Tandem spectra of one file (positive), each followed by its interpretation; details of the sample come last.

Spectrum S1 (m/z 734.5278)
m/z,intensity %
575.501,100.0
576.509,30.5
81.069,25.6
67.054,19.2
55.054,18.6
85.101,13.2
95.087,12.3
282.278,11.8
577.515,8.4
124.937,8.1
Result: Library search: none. No confident formula. Small ions: 85.101 C6H13+, 67.054 C5H7+, 55.054 C4H7+. Observed at 19.9 min.

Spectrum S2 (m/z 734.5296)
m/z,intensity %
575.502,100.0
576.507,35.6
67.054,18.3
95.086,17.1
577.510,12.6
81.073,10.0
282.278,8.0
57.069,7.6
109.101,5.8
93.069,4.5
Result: Ion formula probably C39H77NO9P+. (p = 0.59). Observed at 19.9 min.
Annotated peaks: 57.069 C4H9+; 67.054 C5H7+; 93.069 C7H9+; 95.086 C7H11+; 109.101 C8H13+; 282.278 C18H36NO+; 575.502 C37H67O4+

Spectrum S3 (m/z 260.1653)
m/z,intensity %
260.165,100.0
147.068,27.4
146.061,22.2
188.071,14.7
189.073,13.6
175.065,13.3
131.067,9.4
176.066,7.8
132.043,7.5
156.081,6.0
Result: Likely 2-heptyl-3-hydroxy-4(1H)-Quinolone, CCCCCCCc1nc2ccccc2c(O)c1O (C16H21NO2, [M+H]+). A better scan would help confirm this. (p = 0.72). Observed at 19.9 min.
Annotated peaks: 146.061 C9H8NO+; 147.068 C9H9NO+•; 156.081 C11H10N+; 188.071 C11H10NO2+ (*CCc1nc2ccccc2c(O)c1O); 260.165 precursor
Possible structures for C16H21NO2 [M+H]+ (probability): 2-heptyl-3-hydroxy-4(1H)-Quinolone, CCCCCCCc1nc2ccccc2c(O)c1O 0.72; other 0.28

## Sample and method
Source: Pseudomonas aeruginosa
Acquired on: timsTOF Pro
Preparation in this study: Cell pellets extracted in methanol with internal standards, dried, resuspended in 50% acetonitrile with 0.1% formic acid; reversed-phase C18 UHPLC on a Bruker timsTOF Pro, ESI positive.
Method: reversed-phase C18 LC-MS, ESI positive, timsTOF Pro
Time: grown to OD600 about 2
Strain: isolate F2059
Medium: LB medium
Material: bacterial cell pellet
Extract: methanol
Data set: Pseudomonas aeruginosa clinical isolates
Keywords: Pseudomonas aeruginosa
